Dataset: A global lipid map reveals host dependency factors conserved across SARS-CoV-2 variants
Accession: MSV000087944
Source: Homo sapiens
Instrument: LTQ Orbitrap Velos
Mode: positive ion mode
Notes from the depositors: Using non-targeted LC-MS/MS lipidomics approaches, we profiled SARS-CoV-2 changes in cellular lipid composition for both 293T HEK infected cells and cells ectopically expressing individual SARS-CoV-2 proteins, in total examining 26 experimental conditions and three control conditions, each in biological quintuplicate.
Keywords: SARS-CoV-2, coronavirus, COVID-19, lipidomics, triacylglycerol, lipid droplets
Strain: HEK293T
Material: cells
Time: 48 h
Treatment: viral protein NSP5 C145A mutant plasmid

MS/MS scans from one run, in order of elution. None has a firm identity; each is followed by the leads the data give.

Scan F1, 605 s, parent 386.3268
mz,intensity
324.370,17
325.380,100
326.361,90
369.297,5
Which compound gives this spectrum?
Tentative composition C22H44NO4+. This scan alone may not settle the call. Some main peaks are unassigned, so the spectrum may be mixed.

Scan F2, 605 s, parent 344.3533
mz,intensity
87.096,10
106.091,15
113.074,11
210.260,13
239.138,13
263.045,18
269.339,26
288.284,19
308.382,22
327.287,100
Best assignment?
Tentative composition C21H46NO2+. Some main peaks are unassigned, so the spectrum may be mixed.

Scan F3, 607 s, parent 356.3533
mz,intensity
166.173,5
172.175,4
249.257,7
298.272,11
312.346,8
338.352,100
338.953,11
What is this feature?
Tentative composition C22H46NO2+. Some main peaks are unassigned, so the spectrum may be mixed.

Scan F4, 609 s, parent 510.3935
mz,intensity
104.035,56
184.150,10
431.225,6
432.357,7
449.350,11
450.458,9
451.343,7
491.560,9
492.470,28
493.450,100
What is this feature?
Tentative composition C26H57NO6P+. Some main peaks are unassigned, so the spectrum may be mixed.

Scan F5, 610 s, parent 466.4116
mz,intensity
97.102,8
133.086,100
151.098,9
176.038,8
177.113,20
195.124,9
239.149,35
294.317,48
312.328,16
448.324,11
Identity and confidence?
[M+NH4]+ of C25H52O6; a weak lead is CCCCCCCCCCCCCCCOCCOCCOCCOCCOCCO or something close to it. Class: Organooxygen compounds. This scan alone may not settle the call. Confidence 0.50.
Peaks:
239.149: C10H23O6+
195.124: C8H19O5+
151.098: C6H15O4+
97.102: C7H13+
Chance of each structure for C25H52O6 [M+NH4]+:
CCCCCCCCCCCCCCCOCCOCCOCCOCCOCCO: 50%
not listed: 50%

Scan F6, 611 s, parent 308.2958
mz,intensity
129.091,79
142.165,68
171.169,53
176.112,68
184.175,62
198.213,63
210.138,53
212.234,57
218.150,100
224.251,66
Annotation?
Tentative composition C20H38NO+. This scan alone may not settle the call. Some main peaks are unassigned, so the spectrum may be mixed.

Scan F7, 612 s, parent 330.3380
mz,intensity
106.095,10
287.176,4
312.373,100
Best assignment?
Tentative composition C20H44NO2+.

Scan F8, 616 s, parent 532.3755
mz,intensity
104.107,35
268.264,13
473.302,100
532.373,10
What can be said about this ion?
A weak lead: LPC O-18:0, C26H56NO6P, [M+Na]+. Confidence 0.60.
Peaks:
532.373: precursor
473.302: C23H47NaO6P+
268.264: C17H34NO+
104.107: C5H14NO+
